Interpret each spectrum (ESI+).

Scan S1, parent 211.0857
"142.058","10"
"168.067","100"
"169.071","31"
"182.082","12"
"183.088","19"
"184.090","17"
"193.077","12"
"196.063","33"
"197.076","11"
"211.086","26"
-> C13H11N2O+; most likely C13H10N2O as [M+H]+. No structure assigned. A better scan would help confirm this. Retention 2.1 min.
Structure candidates, most likely first: Pyocyanin, C[n+]1c2ccccc2nc2c([O-])cccc21 as [M+H]+ (0.21); 1-Methoxyphenazine, COc1cccc2nc3ccccc3nc12 as [M+H]+ (0.09); C[n+]1c2ccccc2nc2cc(O)ccc21 as [M]+ (0.04); none of these (0.66)
Peak assignments: 168.067 C11H8N2+•; 193.077 C13H9N2+ loss of H2O; 196.063 C12H8N2O+•; 211.086 C13H11N2O+ (precursor)

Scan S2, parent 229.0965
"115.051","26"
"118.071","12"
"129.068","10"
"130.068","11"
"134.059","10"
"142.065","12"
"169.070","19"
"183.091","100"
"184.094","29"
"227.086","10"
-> C13H13N2O2+; most likely C13H12N2O2 as [M+H]+. No structure assigned. Retention 3.1 min.
Peak assignments: 115.051 C4H7N2O2+; 134.059 C8H8NO+ loss of C5H5NO; 142.065 C10H8N+ loss of C3H5NO2; 183.091 C12H11N2+ loss of CH2O2

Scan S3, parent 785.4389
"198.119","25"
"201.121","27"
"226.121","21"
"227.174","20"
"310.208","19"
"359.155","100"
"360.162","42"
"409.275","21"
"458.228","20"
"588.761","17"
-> C35H61N8O12+; most likely C35H60N8O12 as [M+H]+. No structure assigned. A better scan would help confirm this. Retention 3.4 min.
Peak assignments: 310.208 C11H28N5O5+; 458.228 C24H32N3O6+

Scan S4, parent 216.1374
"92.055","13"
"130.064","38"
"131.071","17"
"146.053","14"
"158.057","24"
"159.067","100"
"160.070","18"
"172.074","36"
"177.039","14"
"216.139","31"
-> C14H18NO+; most likely C14H17NO as [M+H]+. No structure assigned. Much of the strong signal is not assigned to this ion. Retention 4.5 min.

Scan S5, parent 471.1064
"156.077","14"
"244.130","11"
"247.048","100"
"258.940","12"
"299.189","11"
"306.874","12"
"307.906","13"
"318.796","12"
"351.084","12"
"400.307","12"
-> Tentative composition C26H16N4NaO4+. This ion alone may not settle the call. Retention 4.8 min.

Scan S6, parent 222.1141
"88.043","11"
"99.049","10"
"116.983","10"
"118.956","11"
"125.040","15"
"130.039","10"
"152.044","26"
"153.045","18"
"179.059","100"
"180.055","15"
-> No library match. Tentative formulas, best first: C12H16NO3+, score 0.09. Retention 4.9 min.

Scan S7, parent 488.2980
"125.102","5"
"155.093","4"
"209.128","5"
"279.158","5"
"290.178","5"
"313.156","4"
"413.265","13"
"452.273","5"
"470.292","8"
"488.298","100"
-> The ion is C26H43NNaO6+. Retention 5.0 min.

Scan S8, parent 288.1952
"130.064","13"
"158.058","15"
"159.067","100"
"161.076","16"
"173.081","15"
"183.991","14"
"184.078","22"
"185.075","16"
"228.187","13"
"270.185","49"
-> Tentative composition C18H26NO2+. Class: Quinolines and derivatives. Retention 5.3 min.
Peak assignments: 130.064 C9H8N+; 159.067 C10H9NO+•; 228.187 C17H24+•; 270.185 C18H24NO+ loss of H2O

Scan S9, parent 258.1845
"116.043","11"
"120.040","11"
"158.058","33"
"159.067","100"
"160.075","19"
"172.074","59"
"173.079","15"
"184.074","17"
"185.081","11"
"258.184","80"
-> C17H24NO+; most likely C17H23NO as [M+H]+. No structure assigned. Retention 5.8 min.

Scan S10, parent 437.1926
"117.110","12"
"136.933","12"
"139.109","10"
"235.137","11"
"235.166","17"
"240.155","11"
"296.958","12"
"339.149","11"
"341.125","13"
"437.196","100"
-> Tentative composition C24H30NaO6+. A better scan would help confirm this. Retention 6.1 min.

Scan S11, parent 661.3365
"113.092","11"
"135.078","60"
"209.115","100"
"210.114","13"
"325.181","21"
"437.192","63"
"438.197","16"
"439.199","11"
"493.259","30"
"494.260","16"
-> C39H49O9+; most likely C39H48O9 as [M+H]+. No structure assigned. A better scan would help confirm this. Retention 6.2 min.
Structure candidates for C39H48O9 [M+H]+, most likely first: CC(C)(c1ccc(OCC(O)CO)cc1)c1ccc(OCC(O)COc2ccc(C(C)(C)c3ccc(OCC(O)CO)cc3)cc2)cc1 (0.30); COC(O)COc1ccc(C(C)(C)c2ccc(OCC(O)COc3ccc(C(C)(C)c4ccc(OCC(O)OC)cc4)cc3)cc2)cc1 (0.08); none of these (0.62)
Peak assignments: 209.115 C12H17O3+; 325.181 C21H25O3+; 437.192 C26H29O6+; 493.259 C30H37O6+; 494.260 C37H34O+•

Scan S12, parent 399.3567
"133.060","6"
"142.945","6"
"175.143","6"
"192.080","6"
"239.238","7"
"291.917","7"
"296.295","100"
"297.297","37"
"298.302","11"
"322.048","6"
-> C23H47N2O3+; most likely C23H46N2O3 as [M+H]+. No structure assigned. Retention 6.7 min.
Structure candidates for C23H46N2O3 [M+H]+, most likely first: pendecamaine, CCCCCCCCCCCCCCCC(=O)NCCC[N+](C)(C)CC(=O)[O-] (0.50); none of these (0.50)
Peak assignments: 133.060 C4H9N2O3+; 175.143 C8H19N2O2+; 239.238 C16H31O+; 296.295 C19H38NO+

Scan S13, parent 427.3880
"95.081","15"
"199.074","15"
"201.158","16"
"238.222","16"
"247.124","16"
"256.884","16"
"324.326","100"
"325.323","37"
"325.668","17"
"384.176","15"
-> Tentative composition C25H51N2O3+. A better scan would help confirm this. Much of the strong signal is not assigned to this ion. Retention 6.9 min.

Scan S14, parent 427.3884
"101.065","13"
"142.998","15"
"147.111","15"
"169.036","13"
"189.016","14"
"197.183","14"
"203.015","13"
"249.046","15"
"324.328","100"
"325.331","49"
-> The ion is C25H51N2O3+. A better scan would help confirm this. Much of the strong signal is not assigned to this ion. Retention 7.3 min.

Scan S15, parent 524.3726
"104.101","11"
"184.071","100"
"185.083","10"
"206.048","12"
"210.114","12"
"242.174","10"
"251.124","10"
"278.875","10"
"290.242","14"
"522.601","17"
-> Tentative composition C26H55NO7P+. Class: Glycerophospholipids. Retention 7.4 min.
Peak assignments: 184.071 C9H12O4+•; 242.174 C13H24NO3+

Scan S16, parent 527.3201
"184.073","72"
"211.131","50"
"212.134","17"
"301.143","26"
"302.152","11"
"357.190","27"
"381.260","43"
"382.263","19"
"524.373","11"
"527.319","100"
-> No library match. Formula: undetermined. Losses from the precursor: C6H10O4 to 381.260. Retention 7.5 min.

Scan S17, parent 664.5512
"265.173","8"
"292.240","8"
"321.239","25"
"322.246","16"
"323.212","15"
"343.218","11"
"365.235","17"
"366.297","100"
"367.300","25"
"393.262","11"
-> Tentative composition C40H74NO6+. A better scan would help confirm this. Retention 7.8 min.
Peak assignments: 321.239 C20H33O3+; 366.297 C22H40NO3+; 393.262 C23H37O5+

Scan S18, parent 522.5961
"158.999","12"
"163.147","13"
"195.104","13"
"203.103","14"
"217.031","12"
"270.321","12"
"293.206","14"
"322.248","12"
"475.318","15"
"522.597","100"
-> Tentative composition C36H76N+. Much of the strong signal is not assigned to this ion. Retention 8.4 min.

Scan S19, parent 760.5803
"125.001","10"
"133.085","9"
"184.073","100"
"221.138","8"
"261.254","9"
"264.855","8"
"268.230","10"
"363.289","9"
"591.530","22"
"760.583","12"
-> C42H83NO8P+; most likely C42H82NO8P as [M+H]+. No structure assigned. Retention 8.4 min.
Peak assignments: 125.001 C2H6O4P+; 184.073 C5H15NO4P+; 363.289 C23H39O3+; 591.530 C38H71O4+; 760.583 C42H83NO8P+ (precursor)

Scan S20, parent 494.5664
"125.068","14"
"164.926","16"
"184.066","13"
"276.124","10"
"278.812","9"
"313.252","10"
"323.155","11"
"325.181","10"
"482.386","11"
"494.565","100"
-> Tentative composition C34H72N+. Retention 8.5 min.

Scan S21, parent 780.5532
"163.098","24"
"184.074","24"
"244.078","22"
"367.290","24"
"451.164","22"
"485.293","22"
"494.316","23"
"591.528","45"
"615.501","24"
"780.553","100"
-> Probably PC 36:5, C44H78NO8P, as [M+H]+. Retention 8.8 min.
Peak assignments: 163.098 C10H13NO+•; 184.074 C5H15NO4P+; 485.293 C25H44NO6P+•; 494.316 C28H47O5P+•; 780.553 C44H79NO8P+ (precursor)

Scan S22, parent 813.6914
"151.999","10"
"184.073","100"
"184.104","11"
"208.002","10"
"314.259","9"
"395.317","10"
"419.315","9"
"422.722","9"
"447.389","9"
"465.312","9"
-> Tentative composition C47H94N2O6P+. A better scan would help confirm this. Retention 8.8 min.
Peak assignments: 184.073 C5H15NO4P+

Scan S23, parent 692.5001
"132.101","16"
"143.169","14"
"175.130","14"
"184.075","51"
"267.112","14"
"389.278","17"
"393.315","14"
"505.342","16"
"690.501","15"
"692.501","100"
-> A weak lead: LPC 32:5, C40H72NO7P, [M+H-H2O]+. Retention 8.9 min.

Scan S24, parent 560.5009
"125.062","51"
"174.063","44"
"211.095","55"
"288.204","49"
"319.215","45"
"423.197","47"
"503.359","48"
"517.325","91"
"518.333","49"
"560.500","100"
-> The ion is C34H67NNaO3+. This ion alone may not settle the call. Retention 9.0 min.

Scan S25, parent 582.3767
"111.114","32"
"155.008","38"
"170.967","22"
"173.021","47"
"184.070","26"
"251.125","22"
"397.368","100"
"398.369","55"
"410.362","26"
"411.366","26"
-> Tentative composition C28H57NO9P+. Retention 9.2 min.

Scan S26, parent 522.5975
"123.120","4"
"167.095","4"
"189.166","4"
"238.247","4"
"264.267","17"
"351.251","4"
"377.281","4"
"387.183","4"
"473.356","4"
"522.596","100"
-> Tentative composition C36H76N+. Retention 9.2 min.

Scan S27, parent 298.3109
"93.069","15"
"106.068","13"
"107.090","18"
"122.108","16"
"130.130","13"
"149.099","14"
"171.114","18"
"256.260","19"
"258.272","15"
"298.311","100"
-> Tentative composition C19H40NO+. Much of the strong signal is not assigned to this ion. Retention 9.5 min.

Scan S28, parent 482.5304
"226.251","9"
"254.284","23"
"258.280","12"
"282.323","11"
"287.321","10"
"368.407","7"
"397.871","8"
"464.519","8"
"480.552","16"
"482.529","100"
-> The ion is C32H68NO+. A better scan would help confirm this. Retention 9.8 min.

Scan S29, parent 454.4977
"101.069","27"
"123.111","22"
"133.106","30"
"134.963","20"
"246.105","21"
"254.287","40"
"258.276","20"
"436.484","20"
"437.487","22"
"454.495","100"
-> Tentative composition C30H64NO+. A better scan would help confirm this. Much of the strong signal is not assigned to this ion. Retention 9.9 min.

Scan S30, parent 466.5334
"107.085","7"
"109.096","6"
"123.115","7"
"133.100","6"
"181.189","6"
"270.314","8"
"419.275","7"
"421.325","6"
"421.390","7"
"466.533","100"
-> Tentative composition C32H68N+. A better scan would help confirm this. Retention 10.1 min.

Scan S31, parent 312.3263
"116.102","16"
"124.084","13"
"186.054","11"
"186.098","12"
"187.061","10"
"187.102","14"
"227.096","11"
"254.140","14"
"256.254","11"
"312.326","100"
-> Tentative composition C20H42NO+. The call may need more than this one scan. Much of the strong signal is not assigned to this ion. Retention 10.2 min.

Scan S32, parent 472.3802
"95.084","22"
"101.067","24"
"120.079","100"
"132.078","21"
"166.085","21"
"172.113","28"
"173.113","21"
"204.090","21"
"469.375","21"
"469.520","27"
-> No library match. Formula: undetermined. Small ions: 172.113 C12H14N+. Retention 10.2 min.

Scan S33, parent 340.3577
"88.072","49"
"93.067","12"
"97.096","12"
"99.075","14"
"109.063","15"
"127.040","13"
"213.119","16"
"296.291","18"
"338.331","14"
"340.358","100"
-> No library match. Formula: undetermined. Retention 10.4 min.

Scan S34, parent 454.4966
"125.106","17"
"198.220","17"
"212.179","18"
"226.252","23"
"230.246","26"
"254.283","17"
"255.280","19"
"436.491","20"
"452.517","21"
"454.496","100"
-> Tentative composition C30H64NO+. A better scan would help confirm this. Much of the strong signal is not assigned to this ion. Retention 10.4 min.

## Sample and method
Source: Pseudomonas aeruginosa
MS platform: maXis
Sample metadata: strain: PAO1; treatment: bicarbonate
Title: Bicarbonate and Pseudomonas 3D
